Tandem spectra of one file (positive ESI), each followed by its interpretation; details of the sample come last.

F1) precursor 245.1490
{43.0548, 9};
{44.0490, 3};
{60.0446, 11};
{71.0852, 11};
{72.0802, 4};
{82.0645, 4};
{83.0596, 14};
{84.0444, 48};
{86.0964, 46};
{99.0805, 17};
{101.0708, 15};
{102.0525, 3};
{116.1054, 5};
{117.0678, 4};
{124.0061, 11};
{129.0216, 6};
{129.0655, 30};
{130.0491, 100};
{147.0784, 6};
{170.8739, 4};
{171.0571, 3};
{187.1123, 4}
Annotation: Tentatively hexanoylglutamine, CCCCCC(=O)NC(CCC(N)=O)C(=O)O or a related isomer (C11H20N2O4, [M+H]+). Likely class: Carboxylic acids and derivatives. (p = 0.62).
Chance of each structure for C11H20N2O4 [M+H]+: 31% hexanoylglutamine, CCCCCC(=O)NC(CCC(N)=O)C(=O)O | 69% something else
Peak formulas, by exact mass: 130.0491: C5H8NO3+ | 129.0655: C5H9N2O2+ | 101.0708: C4H9N2O+ | 99.0805: C6H11O+ | 86.0964: C5H12N+ | 84.0444: C4H6NO+ | 83.0596: C4H7N2+ | 82.0645: C5H8N+ | 71.0852: C5H11+ | 60.0446: C2H6NO+ | 43.0548: C3H7+

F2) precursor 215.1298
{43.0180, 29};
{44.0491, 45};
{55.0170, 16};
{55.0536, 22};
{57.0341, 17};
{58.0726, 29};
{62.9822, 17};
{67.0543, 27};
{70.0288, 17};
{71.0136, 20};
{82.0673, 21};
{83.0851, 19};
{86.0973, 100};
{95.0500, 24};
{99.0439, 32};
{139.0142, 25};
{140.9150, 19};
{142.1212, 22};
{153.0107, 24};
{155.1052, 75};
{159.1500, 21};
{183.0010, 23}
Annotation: Fragments with one fitting formula: 83.0851 C6H11+, 67.0543 C5H7+, 55.0536 C4H7+, 44.0491 C2H6N+, 43.0180 C2H3O+.

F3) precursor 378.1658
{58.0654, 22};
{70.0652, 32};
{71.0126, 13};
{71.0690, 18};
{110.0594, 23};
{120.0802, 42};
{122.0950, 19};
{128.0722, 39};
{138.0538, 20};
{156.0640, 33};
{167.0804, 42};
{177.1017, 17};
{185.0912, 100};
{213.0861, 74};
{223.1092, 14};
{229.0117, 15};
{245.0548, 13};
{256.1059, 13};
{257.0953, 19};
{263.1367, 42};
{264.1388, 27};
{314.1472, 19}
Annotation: Ion formula probably C18H24N3O6+. (p = 0.57).
Chance of each structure for C18H23N3O6 [M+H]+: 31% Pro-Asp-Phe, O=C(O)CC(NC(=O)C1CCCN1)C(=O)NC(Cc1ccccc1)C(=O)O | 13% Asp-Pro-Phe, NC(CC(=O)O)C(=O)N1CCCC1C(=O)NC(Cc1ccccc1)C(=O)O | 56% something else
Peak formulas, by exact mass: 314.1472: C14H22N2O6+• | 245.0548: C12H9N2O4+ | 223.1092: C14H13N3+• | 213.0861: C9H13N2O4+ | 185.0912: C8H13N2O3+ | 177.1017: C10H13N2O+ | 167.0804: C8H11N2O2+ | 138.0538: C7H8NO2+ | 120.0802: C8H10N+ | 110.0594: C6H8NO+ | 71.0126: C3H3O2+ | 70.0652: C4H8N+ | 58.0654: C3H8N+

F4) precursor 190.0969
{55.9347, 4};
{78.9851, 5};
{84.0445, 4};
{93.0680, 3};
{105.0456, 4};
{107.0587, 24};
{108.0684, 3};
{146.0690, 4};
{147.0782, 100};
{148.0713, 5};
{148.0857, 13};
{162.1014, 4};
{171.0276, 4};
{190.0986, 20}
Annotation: Likely formula C10H11N3O ([M+H]+, ion C10H12N3O+). (p = 0.86).
Peak formulas, by exact mass: 190.0986: precursor | 148.0857: C8H10N3+ | 147.0782: C8H9N3+• | 84.0445: C4H6NO+

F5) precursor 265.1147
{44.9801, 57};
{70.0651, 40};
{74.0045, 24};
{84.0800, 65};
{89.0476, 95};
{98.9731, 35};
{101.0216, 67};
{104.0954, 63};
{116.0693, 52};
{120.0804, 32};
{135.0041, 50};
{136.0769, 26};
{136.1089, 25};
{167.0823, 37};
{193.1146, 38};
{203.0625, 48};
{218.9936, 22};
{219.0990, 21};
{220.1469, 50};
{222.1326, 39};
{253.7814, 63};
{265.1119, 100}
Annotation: Fragments with one fitting formula: 120.0804 C8H10N+, 84.0800 C5H10N+, 70.0651 C4H8N+. Possible markers: 120.0804 (phenylalanine immonium), 84.0800 (lysine or pipecolate immonium), 70.0651 (proline immonium).

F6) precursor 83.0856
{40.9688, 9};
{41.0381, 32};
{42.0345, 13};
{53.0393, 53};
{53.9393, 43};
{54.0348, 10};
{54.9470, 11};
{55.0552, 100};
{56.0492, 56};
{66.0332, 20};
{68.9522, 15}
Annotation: Ion formula probably C6H11+. This spectrum alone may not be enough to confirm it.

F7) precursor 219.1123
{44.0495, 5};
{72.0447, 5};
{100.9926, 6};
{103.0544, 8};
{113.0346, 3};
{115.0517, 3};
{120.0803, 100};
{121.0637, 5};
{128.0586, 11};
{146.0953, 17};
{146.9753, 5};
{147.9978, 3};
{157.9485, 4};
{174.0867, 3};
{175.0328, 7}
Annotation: Ion formula probably C12H15N2O2+. This spectrum alone may not be enough to confirm it. (p = 0.84).
Chance of each structure for C12H14N2O2 [M+H]+: 33% Cyclo(L-Phe-Ala), CC1NC(=O)C(Cc2ccccc2)NC1=O | 67% something else
Peak formulas, by exact mass: 146.0953: C10H12N+ | 121.0637: C8H9O+ | 120.0803: C8H10N+ | 103.0544: C8H7+ | 72.0447: C3H6NO+ | 44.0495: C2H6N+

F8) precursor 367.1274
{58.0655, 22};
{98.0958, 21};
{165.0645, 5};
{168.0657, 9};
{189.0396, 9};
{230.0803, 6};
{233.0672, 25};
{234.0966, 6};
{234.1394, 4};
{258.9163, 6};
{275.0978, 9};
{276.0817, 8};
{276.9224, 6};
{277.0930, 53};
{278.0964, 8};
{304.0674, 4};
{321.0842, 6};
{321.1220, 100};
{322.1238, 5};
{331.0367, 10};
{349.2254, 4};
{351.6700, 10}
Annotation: Losses from the precursor: CH2O2 to 321.1220. Fragments with one fitting formula: 168.0657 C8H10NO3+, 98.0958 C6H12N+, 58.0655 C3H8N+. Ranked ion formulas (unconfirmed): C12H23N4O7S+ 0.25.

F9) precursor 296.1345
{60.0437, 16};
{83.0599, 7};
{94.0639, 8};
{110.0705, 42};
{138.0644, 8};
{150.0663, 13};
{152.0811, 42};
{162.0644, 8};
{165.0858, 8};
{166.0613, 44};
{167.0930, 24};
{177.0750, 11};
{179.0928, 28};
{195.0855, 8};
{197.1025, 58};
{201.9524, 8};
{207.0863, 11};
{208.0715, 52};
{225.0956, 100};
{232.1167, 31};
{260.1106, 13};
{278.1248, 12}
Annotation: Ion formula probably C12H18N5O4+. (p = 0.78).
Chance of each structure for C12H19N5O5 [M+H-H2O]+: 28% CC(NC(=O)C(Cc1cnc[nH]1)NC(=O)C(N)CO)C(=O)O | 72% something else
Peak formulas, by exact mass: 278.1248: C12H16N5O3+ | 208.0715: C9H10N3O3+ | 207.0863: C9H11N4O2+ | 197.1025: C8H13N4O2+ | 179.0928: C8H11N4O+ | 167.0930: C7H11N4O+ | 166.0613: C7H8N3O2+ | 165.0858: C5H13N2O4+ | 152.0811: C7H10N3O+ | 150.0663: C7H8N3O+ | 110.0705: C5H8N3+ | 83.0599: C4H7N2+ | 60.0437: C2H6NO+

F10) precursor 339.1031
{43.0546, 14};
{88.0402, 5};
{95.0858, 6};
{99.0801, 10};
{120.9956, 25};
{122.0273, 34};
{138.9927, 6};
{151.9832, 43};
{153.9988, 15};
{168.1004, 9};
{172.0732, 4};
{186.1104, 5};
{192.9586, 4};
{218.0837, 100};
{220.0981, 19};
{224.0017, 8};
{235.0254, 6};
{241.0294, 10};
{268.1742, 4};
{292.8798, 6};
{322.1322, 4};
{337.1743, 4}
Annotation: [M+H]+ of C12H22N2O5S2; best candidate, uncertain: CCCCCC(=O)NC(CSSCC(N)C(=O)O)C(=O)O. Likely class: Carboxylic acids and derivatives. (p = 0.57).
Chance of each structure for C12H22N2O5S2 [M+H]+: 57% CCCCCC(=O)NC(CSSCC(N)C(=O)O)C(=O)O | 43% something else
Peak formulas, by exact mass: 218.0837: C9H16NO3S+ | 153.9988: C3H8NO2S2+ | 151.9832: C3H6NO2S2+ | 122.0273: C3H8NO2S+ | 120.9956: C3H5O3S+ | 99.0801: C6H11O+ | 95.0858: C7H11+ | 43.0546: C3H7+

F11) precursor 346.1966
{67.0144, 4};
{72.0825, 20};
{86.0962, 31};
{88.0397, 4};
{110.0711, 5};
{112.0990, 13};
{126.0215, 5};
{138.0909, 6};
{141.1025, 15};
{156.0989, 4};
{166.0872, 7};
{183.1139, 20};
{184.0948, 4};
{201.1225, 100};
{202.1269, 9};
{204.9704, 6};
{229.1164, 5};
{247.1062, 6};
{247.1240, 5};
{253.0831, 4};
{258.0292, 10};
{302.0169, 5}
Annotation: Likely formula C15H27N3O6 ([M+H]+, ion C15H28N3O6+). (p = 0.81).
Chance of each structure for C15H27N3O6 [M+H]+: 19% Leu-Asp-Val, CC(C)CC(N)C(=O)NC(CC(=O)O)C(=O)NC(C(=O)O)C(C)C | 9% Ile-Asp-Val, CCC(C)C(N)C(=O)NC(CC(=O)O)C(=O)NC(C(=O)O)C(C)C | 9% Asp-Leu-Val, CC(C)CC(NC(=O)C(N)CC(=O)O)C(=O)NC(C(=O)O)C(C)C | 8% Asp-Ile-Val, CCC(C)C(NC(=O)C(N)CC(=O)O)C(=O)NC(C(=O)O)C(C)C | 55% something else
Peak formulas, by exact mass: 247.1062: C13H15N2O3+ | 201.1225: C9H17N2O3+ | 141.1025: C7H13N2O+ | 138.0909: C8H12NO+ | 110.0711: C5H8N3+ | 88.0397: C3H6NO2+ | 86.0962: C5H12N+

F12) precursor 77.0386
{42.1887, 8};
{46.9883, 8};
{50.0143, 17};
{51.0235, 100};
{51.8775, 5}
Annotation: Ion formula probably C6H5+. Possibly formed in the source. (p = 0.81).
Peak formulas, by exact mass: 51.0235: C4H3+ | 50.0143: C4H2+•

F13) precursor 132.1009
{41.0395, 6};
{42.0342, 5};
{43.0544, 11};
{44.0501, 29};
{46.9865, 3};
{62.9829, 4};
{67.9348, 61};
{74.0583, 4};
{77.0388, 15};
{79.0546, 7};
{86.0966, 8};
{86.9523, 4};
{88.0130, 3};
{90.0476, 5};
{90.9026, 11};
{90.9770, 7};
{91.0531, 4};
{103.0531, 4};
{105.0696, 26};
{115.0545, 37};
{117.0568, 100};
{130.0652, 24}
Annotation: Fragments with one fitting formula: 86.0966 C5H12N+, 43.0544 C3H7+, 42.0342 C2H4N+.

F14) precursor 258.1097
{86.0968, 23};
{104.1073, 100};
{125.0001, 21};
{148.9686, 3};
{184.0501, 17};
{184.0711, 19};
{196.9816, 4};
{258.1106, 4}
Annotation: Ion formula probably C8H21NO6P+. This spectrum alone may not be enough to confirm it. (p = 0.72).
Peak formulas, by exact mass: 258.1106: precursor | 125.0001: C2H6O4P+ | 104.1073: C5H14NO+ | 86.0968: C5H12N+

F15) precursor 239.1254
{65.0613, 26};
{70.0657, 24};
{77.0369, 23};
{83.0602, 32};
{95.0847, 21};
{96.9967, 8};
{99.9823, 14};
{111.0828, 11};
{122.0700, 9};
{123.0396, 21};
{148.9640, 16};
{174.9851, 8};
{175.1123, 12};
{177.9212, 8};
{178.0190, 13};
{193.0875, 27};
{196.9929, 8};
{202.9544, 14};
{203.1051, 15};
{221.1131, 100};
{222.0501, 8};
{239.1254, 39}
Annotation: Losses from the precursor: 2 H2O to 203.1051. Fragments with one fitting formula: 95.0847 C7H11+, 83.0602 C4H7N2+. Ranked ion formulas (unconfirmed): C9H15N6O2+ 0.10.

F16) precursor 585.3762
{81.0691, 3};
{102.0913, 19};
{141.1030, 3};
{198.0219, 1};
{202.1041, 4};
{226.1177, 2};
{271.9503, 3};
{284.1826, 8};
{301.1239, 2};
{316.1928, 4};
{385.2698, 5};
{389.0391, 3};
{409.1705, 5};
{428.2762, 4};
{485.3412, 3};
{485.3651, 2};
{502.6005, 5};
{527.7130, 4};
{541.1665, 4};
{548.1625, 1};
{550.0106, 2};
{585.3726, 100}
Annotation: Fragments with one fitting formula: 102.0913 C5H12NO+, 81.0691 C6H9+.

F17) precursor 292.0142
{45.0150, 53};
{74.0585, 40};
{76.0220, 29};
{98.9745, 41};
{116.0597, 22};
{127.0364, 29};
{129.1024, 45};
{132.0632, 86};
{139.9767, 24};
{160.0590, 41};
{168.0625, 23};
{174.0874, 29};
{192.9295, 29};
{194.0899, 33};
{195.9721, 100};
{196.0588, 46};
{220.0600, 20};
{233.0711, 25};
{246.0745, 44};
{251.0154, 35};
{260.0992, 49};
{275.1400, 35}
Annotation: Unassigned.

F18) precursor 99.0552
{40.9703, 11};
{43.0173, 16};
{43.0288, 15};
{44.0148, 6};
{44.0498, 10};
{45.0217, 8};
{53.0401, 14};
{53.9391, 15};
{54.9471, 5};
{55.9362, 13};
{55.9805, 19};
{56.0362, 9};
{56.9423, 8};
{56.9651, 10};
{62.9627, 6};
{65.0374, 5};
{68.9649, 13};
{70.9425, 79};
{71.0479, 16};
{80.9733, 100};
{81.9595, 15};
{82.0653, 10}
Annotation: Fragments with one fitting formula: 44.0498 C2H6N+, 43.0173 C2H3O+.

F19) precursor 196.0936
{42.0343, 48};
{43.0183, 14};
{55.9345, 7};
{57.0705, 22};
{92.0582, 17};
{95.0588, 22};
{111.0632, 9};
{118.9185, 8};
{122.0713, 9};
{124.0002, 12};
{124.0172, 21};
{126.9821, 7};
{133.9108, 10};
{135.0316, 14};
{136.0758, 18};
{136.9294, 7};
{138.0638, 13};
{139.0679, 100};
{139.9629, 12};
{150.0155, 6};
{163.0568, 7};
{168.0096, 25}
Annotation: Fragments with one fitting formula: 122.0713 C6H8N3+, 43.0183 C2H3O+, 42.0343 C2H4N+.

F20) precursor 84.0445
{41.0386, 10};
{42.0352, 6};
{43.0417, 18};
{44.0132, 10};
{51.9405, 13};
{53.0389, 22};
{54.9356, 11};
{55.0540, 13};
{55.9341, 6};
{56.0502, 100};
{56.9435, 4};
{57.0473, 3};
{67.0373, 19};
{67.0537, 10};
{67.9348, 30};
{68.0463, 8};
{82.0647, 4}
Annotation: Ion formula probably C4H6NO+. (p = 0.61).
Chance of each structure for C4H5NO [M+H]+: 11% allyl isocyanate, C=CCN=C=O | 89% something else
Peak formulas, by exact mass: 56.0502: C3H6N+ | 44.0132: CH2NO+ | 41.0386: C3H5+

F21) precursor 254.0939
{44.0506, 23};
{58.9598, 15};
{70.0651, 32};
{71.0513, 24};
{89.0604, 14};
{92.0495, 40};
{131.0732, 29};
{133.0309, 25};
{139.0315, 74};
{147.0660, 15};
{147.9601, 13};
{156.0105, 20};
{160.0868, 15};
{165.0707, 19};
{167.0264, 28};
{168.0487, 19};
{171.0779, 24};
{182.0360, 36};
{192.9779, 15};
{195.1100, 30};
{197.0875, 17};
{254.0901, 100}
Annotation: Fragments with one fitting formula: 160.0868 C9H10N3+, 92.0495 C6H6N+, 70.0651 C4H8N+. Possible markers: 70.0651 (proline immonium).

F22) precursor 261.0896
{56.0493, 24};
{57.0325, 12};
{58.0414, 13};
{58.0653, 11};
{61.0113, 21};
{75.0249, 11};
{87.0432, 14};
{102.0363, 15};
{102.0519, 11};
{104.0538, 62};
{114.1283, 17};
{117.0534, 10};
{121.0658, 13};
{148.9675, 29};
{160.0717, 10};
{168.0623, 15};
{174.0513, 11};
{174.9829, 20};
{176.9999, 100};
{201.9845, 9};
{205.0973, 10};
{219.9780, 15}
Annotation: Fragments with one fitting formula: 58.0653 C3H8N+, 56.0493 C3H6N+.

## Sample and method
Sample origin: Homo sapiens
Instrument: 6545 Q-TOF LC/MS
Dataset: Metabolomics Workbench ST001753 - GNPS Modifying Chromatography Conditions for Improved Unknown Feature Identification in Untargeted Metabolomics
